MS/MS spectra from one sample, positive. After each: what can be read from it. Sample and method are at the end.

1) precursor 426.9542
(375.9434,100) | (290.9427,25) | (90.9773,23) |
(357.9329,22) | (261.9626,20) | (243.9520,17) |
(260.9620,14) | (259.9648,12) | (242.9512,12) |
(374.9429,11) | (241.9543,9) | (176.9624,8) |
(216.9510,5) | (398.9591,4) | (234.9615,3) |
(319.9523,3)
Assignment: Reads as inorganic or metal-containing ion. Elutes at 33 s.

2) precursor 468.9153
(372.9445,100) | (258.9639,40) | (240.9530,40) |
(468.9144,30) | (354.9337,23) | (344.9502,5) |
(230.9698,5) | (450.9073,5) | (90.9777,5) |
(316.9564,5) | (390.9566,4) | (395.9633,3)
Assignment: Reads as inorganic or metal-containing ion. Elutes at 33 s.

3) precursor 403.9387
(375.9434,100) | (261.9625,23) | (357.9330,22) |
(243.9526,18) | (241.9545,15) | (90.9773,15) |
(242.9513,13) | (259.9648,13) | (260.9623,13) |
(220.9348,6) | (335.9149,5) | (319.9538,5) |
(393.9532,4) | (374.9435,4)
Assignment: Reads as inorganic or metal-containing ion. Elutes at 34 s.

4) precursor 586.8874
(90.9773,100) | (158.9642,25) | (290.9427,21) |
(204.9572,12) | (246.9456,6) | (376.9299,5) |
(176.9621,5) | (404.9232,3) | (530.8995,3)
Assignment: Reads as inorganic or metal-containing ion. Elutes at 34 s.

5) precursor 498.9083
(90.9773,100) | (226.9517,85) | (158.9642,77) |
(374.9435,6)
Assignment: Reads as salt cluster ion (C7H3O10F6Na6+). Elutes at 34 s.

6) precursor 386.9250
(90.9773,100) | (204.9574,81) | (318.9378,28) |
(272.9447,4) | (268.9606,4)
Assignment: Reads as inorganic or metal-containing ion. Elutes at 35 s.

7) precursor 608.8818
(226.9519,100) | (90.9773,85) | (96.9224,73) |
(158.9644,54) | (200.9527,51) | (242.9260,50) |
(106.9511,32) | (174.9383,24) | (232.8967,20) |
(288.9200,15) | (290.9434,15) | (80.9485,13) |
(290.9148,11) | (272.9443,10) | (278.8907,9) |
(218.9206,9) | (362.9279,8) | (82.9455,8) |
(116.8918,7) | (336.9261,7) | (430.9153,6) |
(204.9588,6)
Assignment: Reads as inorganic or metal-containing ion. Elutes at 35 s.

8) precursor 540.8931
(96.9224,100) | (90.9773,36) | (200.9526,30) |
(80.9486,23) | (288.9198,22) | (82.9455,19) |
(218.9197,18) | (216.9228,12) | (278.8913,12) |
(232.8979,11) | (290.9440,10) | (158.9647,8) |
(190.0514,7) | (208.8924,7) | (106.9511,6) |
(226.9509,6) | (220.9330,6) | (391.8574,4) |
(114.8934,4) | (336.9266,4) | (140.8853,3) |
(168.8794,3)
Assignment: Reads as inorganic or metal-containing ion. Elutes at 35 s.

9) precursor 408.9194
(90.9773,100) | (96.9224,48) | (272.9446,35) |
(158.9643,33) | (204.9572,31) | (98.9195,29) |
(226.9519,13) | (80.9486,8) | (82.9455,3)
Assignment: Reads as inorganic or metal-containing ion. Elutes at 36 s.

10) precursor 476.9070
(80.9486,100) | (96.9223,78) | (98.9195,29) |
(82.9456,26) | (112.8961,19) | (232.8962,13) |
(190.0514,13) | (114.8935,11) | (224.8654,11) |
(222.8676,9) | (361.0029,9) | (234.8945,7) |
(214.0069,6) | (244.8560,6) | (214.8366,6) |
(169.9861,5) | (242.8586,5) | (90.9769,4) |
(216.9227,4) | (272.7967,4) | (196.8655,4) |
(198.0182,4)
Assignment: Reads as inorganic or metal-containing ion. Elutes at 36 s.

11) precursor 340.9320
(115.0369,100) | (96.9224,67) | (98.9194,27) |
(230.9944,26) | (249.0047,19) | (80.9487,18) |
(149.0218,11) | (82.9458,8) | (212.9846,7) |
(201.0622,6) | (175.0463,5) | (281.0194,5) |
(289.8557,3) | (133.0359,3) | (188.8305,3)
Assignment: Reads as inorganic or metal-containing ion. A better scan would help confirm this. Elutes at 36 s.

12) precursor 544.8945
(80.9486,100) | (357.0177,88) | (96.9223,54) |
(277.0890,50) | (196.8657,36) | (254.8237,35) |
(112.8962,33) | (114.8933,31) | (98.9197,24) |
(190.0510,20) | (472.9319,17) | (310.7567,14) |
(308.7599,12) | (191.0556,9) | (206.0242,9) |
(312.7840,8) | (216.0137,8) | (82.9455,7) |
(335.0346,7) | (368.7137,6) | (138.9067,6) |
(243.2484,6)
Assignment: Reads as inorganic or metal-containing ion. Elutes at 36 s.

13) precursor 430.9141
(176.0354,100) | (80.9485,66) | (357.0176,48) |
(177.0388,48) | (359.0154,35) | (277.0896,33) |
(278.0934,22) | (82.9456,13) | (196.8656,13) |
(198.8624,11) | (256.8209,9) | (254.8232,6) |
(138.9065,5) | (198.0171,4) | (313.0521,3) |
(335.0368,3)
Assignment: Reads as inorganic or metal-containing ion. A better scan would help confirm this. Elutes at 36 s.

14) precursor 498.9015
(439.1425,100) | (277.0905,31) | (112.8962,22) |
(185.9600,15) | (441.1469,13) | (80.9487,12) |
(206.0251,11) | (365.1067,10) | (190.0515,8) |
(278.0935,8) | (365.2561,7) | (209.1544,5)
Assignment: Reads as inorganic or metal-containing ion. A better scan would help confirm this. Elutes at 37 s.

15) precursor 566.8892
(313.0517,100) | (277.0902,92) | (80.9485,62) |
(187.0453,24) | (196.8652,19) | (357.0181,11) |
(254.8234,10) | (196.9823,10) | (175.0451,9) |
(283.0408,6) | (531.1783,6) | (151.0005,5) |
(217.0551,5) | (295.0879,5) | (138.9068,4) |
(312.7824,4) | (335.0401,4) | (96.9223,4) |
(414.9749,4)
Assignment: Reads as inorganic or metal-containing ion. A better scan would help confirm this. Elutes at 37 s.

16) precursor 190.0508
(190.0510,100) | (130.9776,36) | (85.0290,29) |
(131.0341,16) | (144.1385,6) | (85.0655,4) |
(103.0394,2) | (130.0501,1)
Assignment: Precursor loses C3H9N to 130.9776. Formula: undetermined. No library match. Elutes at 37 s.

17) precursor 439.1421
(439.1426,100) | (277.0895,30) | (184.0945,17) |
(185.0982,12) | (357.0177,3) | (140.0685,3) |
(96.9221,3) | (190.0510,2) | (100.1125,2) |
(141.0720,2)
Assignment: Composition C15H28NaO13+; not identified further. A better scan would help confirm this. Elutes at 38 s.

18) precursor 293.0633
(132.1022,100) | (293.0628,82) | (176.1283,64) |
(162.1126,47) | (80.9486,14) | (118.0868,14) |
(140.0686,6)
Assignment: Best ion formula, uncertain: C9H18KO8+. This ion alone may not settle the call. Much of the strong signal is not assigned to this ion. Elutes at 38 s.

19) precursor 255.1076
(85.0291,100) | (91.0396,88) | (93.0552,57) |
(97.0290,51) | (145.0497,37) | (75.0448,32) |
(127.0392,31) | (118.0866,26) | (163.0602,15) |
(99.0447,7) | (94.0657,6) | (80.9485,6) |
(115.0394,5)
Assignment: [M+H]+ of C9H18O8; a weak lead is OCC(O)COC1OC(CO)C(O)C(O)C1O or something close to it. Elutes at 39 s.
Ranked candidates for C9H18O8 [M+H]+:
OCC(O)COC1OC(CO)C(O)C(O)C1O 52%
2-(alpha-galactosyl)glycerol, OCC(CO)OC1OC(CO)C(O)C(O)C1O 23%
OCC(O)COC1(O)COC(C(O)CO)C1O 3%
not listed 22%
Assigned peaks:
75.0448 C3H7O2+
85.0291 C4H5O2+
91.0396 C3H7O3+
93.0552 C3H9O3+
97.0290 C5H5O2+
99.0447 C5H7O2+
115.0394 C5H7O3+
127.0392 C6H7O3+
145.0497 C6H9O4+
163.0602 C6H11O5+ loss of C3H8O3

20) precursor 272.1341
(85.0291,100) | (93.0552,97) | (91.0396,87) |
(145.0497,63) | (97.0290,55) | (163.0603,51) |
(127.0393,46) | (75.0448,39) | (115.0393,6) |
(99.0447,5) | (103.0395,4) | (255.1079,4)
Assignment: [M+NH4]+ of C9H18O8; a weak lead is 2-(alpha-galactosyl)glycerol, OCC(CO)OC1OC(CO)C(O)C(O)C1O or something close to it. Elutes at 40 s.
Ranked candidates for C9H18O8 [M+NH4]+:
2-(alpha-galactosyl)glycerol, OCC(CO)OC1OC(CO)C(O)C(O)C1O 60%
OCC(O)COC1OC(CO)C(O)C(O)C1O 19%
not listed 21%
Assigned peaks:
75.0448 C3H7O2+
85.0291 C4H5O2+
91.0396 C3H7O3+
93.0552 C3H9O3+
97.0290 C5H5O2+
99.0447 C5H7O2+
115.0393 C5H7O3+
127.0393 C6H7O3+
145.0497 C6H9O4+
163.0603 C6H11O5+

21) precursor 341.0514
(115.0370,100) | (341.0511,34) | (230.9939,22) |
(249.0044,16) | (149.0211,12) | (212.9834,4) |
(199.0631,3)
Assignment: [M+Na]+ of C9H18O10S; probably O=S(=O)(O)CC1OC(OCC(O)CO)C(O)C(O)C1O or a near isomer. Elutes at 42 s.
Ranked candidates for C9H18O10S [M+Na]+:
O=S(=O)(O)CC1OC(OCC(O)CO)C(O)C(O)C1O 71%
O=S(=O)(O)CC1OC(OC(CO)CO)C(O)C(O)C1O 13%
not listed 16%
Assigned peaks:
115.0370 C3H8NaO3+
249.0044 C6H10NaO7S+ loss of C3H8O3
341.0511 precursor

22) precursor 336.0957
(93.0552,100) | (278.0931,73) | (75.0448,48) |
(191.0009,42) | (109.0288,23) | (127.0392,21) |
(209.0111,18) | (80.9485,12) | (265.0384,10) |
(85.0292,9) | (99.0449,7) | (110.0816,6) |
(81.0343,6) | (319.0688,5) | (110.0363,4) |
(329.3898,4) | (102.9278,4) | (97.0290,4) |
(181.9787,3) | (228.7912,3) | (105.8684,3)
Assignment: [M+NH4]+ of C9H18O10S; a weak lead is O=S(=O)(O)CC1OC(OCC(O)CO)C(O)C(O)C1O or something close to it. Elutes at 42 s.
Ranked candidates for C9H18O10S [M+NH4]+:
O=S(=O)(O)CC1OC(OCC(O)CO)C(O)C(O)C1O 66%
O=S(=O)(O)CC1OC(OC(CO)CO)C(O)C(O)C1O 9%
not listed 25%
Assigned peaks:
75.0448 C3H7O2+
81.0343 C5H5O+
85.0292 C4H5O2+
93.0552 C3H9O3+
99.0449 C5H7O2+
109.0288 C6H5O2+
127.0392 C6H7O3+
191.0009 C6H7O5S+
265.0384 C9H13O7S+ loss of H9NO3

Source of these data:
Source: Stachytarpheta cayennensis
Mass spectrometer: Q Exactive
Latitude and longitude as deposited: 21.64 N, 158.07 W
Material: plant
Extract: methanol-water (4:1)
Method: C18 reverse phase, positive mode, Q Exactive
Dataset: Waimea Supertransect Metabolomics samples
